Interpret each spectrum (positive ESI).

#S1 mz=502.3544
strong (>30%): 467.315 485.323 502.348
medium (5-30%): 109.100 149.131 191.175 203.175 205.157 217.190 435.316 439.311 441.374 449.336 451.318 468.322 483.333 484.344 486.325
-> Best ion formula, uncertain: C30H48NO5+. Confidence 0.80. RT = 9.6 min.
Annotated peaks: 502.348 C30H48NO5+ precursor | 485.323 C30H45O5+ | 484.344 C30H46NO4+ | 467.315 C30H43O4+ | 205.157 C14H21O+ | 109.100 C8H13+

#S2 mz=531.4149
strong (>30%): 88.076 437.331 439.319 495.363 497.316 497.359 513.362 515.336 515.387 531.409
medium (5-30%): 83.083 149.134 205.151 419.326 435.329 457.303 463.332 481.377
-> Best ion formula, uncertain: C32H55N2O4+. Another ion of the same compound would help confirm this. RT = 9.6 min

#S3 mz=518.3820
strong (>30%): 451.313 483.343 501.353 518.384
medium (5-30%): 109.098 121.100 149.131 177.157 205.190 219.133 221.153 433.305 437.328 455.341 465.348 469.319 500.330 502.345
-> Losses from the precursor: NH3 to 501.353, H2O + NH3 to 483.343. Tentative formulas, best first: C26H52N3O7+ 0.29. RT = 9.6 min

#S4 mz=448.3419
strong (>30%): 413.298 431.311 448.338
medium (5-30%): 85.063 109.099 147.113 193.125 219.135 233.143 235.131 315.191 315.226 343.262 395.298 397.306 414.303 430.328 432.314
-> Best ion formula, uncertain: C27H46NO4+. Confidence 0.85. RT = 9.7 min.
Annotated peaks: 448.338 C27H46NO4+ precursor | 431.311 C27H43O4+ | 430.328 C27H44NO3+ | 395.298 C27H39O2+ | 343.262 C23H35O2+ | 235.131 C14H19O3+ | 219.135 C14H19O2+ | 109.099 C8H13+
Ranked candidates for C27H42O4 [M+NH4]+: Hecogenin, CC1CCC2(OC1)OC1CC3C4CCC5CC(O)CCC5(C)C4CC(=O)C3(C)C1C2C, p=30% | CC1=C(CCC(C)CO)OC2CC3C4CCC5CC(O)CCC5(C)C4CC(=O)C3(C)C12, p=4% | 3beta-hydroxycholest-5-en-7-one-26-oate, CC(CCCC(C)C1CCC2C3C(=O)C=C4CC(O)CCC4(C)C3CCC12C)C(=O)O, p=3% | other, p=63%

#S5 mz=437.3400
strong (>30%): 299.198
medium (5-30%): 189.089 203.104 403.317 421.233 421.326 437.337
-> Best ion formula, uncertain: C30H45O2+. Confidence 0.56. RT = 9.7 min.
Annotated peaks: 437.337 C30H45O2+ precursor | 299.198 C20H27O2+ | 203.104 C13H15O2+ | 189.089 C12H13O2+

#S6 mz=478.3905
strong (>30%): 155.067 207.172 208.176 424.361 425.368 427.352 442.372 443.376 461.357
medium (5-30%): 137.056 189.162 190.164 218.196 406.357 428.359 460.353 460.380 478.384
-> Best ion formula, uncertain: C29H52NO4+. Confidence 0.57. RT = 9.7 min.
Annotated peaks: 478.384 C29H52NO4+ precursor | 461.357 C29H49O4+ | 460.380 C29H50NO3+ | 442.372 C29H48NO2+ | 424.361 C29H46NO+ | 207.172 C14H23O+
Ranked candidates for C29H51NO4 [M+H]+: CC(=O)NCC(C)CCC(O)C(C)C1C(O)CC2C3CCC4CC(O)CCC4(C)C3CCC21C, p=10% | CCCCCNC(=O)CCC(C)C1CCC2C3C(O)CC4CC(O)CCC4(C)C3CC(O)C12C, p=5% | other, p=85%

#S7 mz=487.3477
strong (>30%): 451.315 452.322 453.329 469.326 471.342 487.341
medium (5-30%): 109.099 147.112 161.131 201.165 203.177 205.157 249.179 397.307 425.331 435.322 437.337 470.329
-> The ion is C30H47O5+. Some main peaks are unassigned, so the spectrum may be mixed. RT = 9.7 min

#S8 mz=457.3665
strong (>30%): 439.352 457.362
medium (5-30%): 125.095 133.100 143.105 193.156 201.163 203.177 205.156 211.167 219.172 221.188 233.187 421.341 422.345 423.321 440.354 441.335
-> C30H49O3+; most likely C30H48O3 as [M+H]+. No structure assigned. Confidence 0.87. RT = 9.8 min.
Annotated peaks: 457.362 C30H49O3+ precursor | 441.335 C29H45O3+ | 439.352 C30H47O2+ | 423.321 C29H43O2+ | 421.341 C30H45O+ | 233.187 C16H25O+ | 221.188 C15H25O+ | 219.172 C15H23O+ | 211.167 C13H23O2+ | 205.156 C14H21O+ | 201.163 C15H21+ | 143.105 C8H15O2+ | 125.095 C8H13O+

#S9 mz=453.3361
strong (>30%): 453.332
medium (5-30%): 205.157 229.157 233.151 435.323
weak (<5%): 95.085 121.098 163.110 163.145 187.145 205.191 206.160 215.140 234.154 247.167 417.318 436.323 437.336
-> C30H45O3+; most likely C30H44O3 as [M+H]+. No structure assigned. Confidence 0.83. RT = 9.8 min.
Annotated peaks: 453.332 C30H45O3+ precursor | 435.323 C30H43O2+ | 417.318 C30H41O+ | 247.167 C16H23O2+ | 233.151 C15H21O2+ | 229.157 C16H21O+ | 215.140 C15H19O+ | 205.157 C14H21O+ | 163.110 C11H15O+ | 95.085 C7H11+

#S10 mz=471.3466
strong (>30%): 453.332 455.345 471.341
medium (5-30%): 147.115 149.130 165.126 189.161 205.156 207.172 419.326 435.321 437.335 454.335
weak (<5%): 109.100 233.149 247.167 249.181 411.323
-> C30H47O4+; most likely C30H46O4 as [M+H]+. No structure assigned. RT = 9.8 min

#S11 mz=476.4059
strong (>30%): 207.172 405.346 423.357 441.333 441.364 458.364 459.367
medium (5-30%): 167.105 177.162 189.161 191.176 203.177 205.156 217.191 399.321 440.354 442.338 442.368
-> The ion is C30H54NO3+. A better scan would help confirm this. RT = 9.8 min

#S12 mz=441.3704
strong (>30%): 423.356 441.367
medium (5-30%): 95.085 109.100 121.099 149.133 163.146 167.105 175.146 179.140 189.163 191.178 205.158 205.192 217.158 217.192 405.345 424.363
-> The ion is C30H49O2+. A better scan would help confirm this. Confidence 0.98. RT = 9.8 min.
Annotated peaks: 441.367 C30H49O2+ precursor | 217.158 C15H21O+ | 205.158 C14H21O+ | 175.146 C13H19+ | 167.105 C10H15O2+ | 163.146 C12H19+ | 109.100 C8H13+ | 95.085 C7H11+
Ranked candidates: Protopanaxatriol, CC(C)=CCCC(C)(O)C1CCC2(C)C1C(O)CC1C3(C)CCC(O)C(C)(C)C3C(O)CC12C as [M+H-2H2O]+, p=26% | allobetulone, CC1(C)CCC23CCC4(C)C(CCC5C6(C)CCC(=O)C(C)(C)C6CCC54C)C2C1OC3 as [M+H]+, p=14% | other, p=60%

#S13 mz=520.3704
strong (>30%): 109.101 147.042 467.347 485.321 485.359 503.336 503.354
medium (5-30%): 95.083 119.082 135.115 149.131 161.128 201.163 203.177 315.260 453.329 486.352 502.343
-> Best ion formula, uncertain: C31H51O6+. What was isolated is the M+1 isotope of that ion. RT = 9.9 min

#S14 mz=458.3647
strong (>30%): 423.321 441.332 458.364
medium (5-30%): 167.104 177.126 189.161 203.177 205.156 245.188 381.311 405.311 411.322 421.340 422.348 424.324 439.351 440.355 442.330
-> C29H48NO3+; most likely C29H44O3 as [M+NH4]+. No structure assigned. Confidence 0.82. RT = 9.9 min.
Annotated peaks: 458.364 C29H48NO3+ precursor | 442.330 C28H44NO3+ | 441.332 C29H45O3+ | 440.355 C29H46NO2+ | 423.321 C29H43O2+ | 411.322 C28H43O2+ | 405.311 C29H41O+ | 381.311 C27H41O+ | 245.188 C17H25O+ | 205.156 C14H21O+ | 177.126 C12H17O+

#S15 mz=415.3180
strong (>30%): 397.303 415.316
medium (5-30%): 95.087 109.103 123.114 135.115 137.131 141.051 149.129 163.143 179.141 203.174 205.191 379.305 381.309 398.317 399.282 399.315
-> Best ion formula, uncertain: C27H43O3+. RT = 9.9 min

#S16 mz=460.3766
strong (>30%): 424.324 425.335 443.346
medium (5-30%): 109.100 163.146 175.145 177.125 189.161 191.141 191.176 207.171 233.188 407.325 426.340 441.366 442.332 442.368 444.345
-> C29H50NO3+; most likely C29H46O3 as [M+NH4]+. No structure assigned. RT = 9.9 min

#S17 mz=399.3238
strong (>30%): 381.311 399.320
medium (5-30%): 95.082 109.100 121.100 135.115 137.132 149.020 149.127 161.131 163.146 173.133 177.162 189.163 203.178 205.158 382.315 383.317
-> Best ion formula, uncertain: C27H43O2+. Confidence 0.76. RT = 9.9 min.
Annotated peaks: 381.311 C27H41O+ | 205.158 C14H21O+ | 173.133 C13H17+ | 163.146 C12H19+ | 109.100 C8H13+

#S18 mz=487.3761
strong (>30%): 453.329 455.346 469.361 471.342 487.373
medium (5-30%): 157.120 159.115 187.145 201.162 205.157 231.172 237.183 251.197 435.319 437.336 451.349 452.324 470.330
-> Best ion formula, uncertain: C31H51O4+. A better scan would help confirm this. Confidence 0.73. RT = 9.9 min.
Annotated peaks: 487.373 C31H51O4+ precursor | 471.342 C30H47O4+ | 455.346 C30H47O3+ | 437.336 C30H45O2+ | 237.183 C15H25O2+ | 231.172 C16H23O+ | 205.157 C14H21O+ | 201.162 C15H21+ | 159.115 C12H15+

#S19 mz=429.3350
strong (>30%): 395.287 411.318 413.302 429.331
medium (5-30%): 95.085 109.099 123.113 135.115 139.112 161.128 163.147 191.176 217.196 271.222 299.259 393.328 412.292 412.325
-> Best ion formula, uncertain: C28H45O3+. RT = 10.0 min

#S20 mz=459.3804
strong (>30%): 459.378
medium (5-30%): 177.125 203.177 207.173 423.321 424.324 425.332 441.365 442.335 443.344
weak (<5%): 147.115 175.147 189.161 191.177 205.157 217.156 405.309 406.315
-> Best ion formula, uncertain: C30H51O3+. RT = 10.0 min

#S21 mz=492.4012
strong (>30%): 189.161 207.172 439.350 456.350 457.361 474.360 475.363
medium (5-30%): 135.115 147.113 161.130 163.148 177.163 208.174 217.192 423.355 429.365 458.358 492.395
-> The ion is C30H54NO4+. A better scan would help confirm this. RT = 10.0 min

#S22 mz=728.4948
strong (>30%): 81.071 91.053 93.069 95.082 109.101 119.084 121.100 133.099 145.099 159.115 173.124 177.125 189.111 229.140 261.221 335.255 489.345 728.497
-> Best ion formula, uncertain: C39H70NO11+. A better scan would help confirm this. Confidence 0.73. RT = 10.0 min.
Annotated peaks: 728.497 C39H70NO11+ precursor | 489.345 C26H49O8+ | 335.255 C21H35O3+ | 261.221 C18H29O+ | 189.111 C9H17O4+ | 159.115 C12H15+ | 145.099 C11H13+ | 119.084 C9H11+ | 109.101 C8H13+ | 93.069 C7H9+ | 91.053 C7H7+ | 81.071 C6H9+

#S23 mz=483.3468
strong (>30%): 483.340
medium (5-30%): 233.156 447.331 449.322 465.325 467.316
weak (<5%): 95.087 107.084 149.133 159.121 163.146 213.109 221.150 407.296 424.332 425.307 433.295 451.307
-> Best ion formula, uncertain: C31H47O4+. May be an in-source fragment. RT = 10.0 min

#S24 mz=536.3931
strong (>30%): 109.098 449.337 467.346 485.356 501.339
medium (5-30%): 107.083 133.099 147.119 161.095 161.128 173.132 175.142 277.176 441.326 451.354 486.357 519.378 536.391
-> Best ion formula, uncertain: C31H54NO6+. Some main peaks are unassigned, so the spectrum may be mixed. RT = 10.1 min

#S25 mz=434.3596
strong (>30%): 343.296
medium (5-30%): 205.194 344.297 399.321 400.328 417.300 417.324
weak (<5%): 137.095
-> C27H48NO3+; most likely C27H44O3 as [M+NH4]+. No structure assigned. Confidence 0.73. RT = 10.1 min.
Annotated peaks: 399.321 C27H43O2+ | 343.296 C24H39O+ | 137.095 C9H13O+

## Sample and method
Organism or sample type: Euphorbia platyclada
Acquired on: Maxis II q-TOF
Preparation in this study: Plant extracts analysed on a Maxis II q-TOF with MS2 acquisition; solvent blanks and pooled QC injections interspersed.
Data set: Various plant parts
